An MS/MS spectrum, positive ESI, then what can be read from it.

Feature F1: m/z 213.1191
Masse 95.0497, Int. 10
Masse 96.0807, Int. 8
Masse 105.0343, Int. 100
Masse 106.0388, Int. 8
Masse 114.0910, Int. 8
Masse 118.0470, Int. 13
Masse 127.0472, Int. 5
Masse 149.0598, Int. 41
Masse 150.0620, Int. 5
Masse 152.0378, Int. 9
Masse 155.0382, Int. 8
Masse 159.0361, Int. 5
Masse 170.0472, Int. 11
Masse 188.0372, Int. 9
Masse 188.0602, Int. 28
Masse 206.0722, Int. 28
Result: No confident match or formula. Retention 1.1 min.

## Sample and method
Organism: Homo sapiens
Acquired on: maXis
Preparation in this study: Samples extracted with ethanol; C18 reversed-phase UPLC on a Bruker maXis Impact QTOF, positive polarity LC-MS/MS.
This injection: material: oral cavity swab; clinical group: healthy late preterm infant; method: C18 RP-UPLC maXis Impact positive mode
